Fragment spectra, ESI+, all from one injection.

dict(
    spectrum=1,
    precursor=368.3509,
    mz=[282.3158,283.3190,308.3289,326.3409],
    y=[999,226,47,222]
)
Ion formula C23H46NO2+; adduct and structure open. This scan alone may not settle the call. RT 9.1 min.
Assigned peaks: 282.3158 = C19H40N+ (loss of C4H6O2)

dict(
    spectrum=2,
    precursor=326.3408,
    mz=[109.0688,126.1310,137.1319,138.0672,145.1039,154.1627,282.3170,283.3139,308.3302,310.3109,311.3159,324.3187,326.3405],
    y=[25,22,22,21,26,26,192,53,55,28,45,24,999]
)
Formula candidates: C21H44NO+ (score 0.58, explains 26%). The first would be C21H43NO as [M+H]+. If C21H44NO+: assigned ions: 310.3109 C20H40NO+, 282.3170 C19H40N+. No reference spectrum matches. RT 9.1 min.

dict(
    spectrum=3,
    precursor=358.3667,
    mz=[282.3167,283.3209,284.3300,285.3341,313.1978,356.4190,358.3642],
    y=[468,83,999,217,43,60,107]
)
Ion formula C22H48NO2+; adduct and structure open. This scan alone may not settle the call. RT 9.1 min.

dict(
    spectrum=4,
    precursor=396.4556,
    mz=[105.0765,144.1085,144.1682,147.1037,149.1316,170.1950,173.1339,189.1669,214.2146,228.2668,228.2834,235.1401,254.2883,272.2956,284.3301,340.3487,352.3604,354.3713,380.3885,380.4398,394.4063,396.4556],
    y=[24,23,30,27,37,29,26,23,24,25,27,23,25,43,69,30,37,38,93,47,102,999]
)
Best ion formula, uncertain: C27H58N+. This scan alone may not settle the call. RT 9.2 min.

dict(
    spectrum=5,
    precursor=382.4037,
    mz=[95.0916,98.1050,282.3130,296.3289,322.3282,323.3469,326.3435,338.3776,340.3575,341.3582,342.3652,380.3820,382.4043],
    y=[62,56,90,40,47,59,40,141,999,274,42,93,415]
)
Best ion formula, uncertain: C25H52NO+. This scan alone may not settle the call. RT 9.4 min.
Assigned peaks: 382.4043 = C25H52NO+ (precursor); 340.3575 = C22H46NO+ (loss of C3H6); 338.3776 = C23H48N+ (loss of C2H4O); 326.3435 = C21H44NO+ (loss of C4H8)
Chance of each structure for C25H51NO [M+H]+: N-propan-2-yldocosanamide, CCCCCCCCCCCCCCCCCCCCCC(=O)NC(C)C (0.08); N-propyldocosanamide, CCCCCCCCCCCCCCCCCCCCCC(=O)NCCC (0.03); other (0.89)

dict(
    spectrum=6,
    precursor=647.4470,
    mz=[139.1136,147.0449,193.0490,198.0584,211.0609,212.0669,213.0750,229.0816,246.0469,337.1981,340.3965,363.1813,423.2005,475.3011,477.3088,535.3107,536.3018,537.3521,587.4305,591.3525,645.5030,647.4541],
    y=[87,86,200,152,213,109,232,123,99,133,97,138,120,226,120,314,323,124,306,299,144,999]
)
Best ion formula, uncertain: C36H64NaO8+. This scan alone may not settle the call. RT 9.4 min.

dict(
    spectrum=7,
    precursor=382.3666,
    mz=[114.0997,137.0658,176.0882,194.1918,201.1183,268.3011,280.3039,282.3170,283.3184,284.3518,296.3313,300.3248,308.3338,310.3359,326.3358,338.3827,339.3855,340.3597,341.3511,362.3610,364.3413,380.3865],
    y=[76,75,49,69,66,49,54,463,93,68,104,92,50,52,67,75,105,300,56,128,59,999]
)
Best ion formula, uncertain: C24H48NO2+. RT 9.4 min.

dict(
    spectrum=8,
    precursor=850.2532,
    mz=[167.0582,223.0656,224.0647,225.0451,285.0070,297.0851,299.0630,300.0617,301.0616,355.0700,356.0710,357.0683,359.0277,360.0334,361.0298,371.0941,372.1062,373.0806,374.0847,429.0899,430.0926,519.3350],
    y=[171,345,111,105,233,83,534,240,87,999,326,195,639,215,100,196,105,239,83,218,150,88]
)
Reads as siloxane background ion. RT 9.4 min.

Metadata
MS platform: maXis
Study design: Fungus gardens of the fungus-growing ant Trachymyrmex septentrionalis were treated with Trichoderma sp. JKS1884 or PBS control or left untreated (dry), with or without ants. Fungus garden and ant extracts were sampled at day 0, 2 and 4 to follow metabolite changes during colonization.
Run type: blank
Project: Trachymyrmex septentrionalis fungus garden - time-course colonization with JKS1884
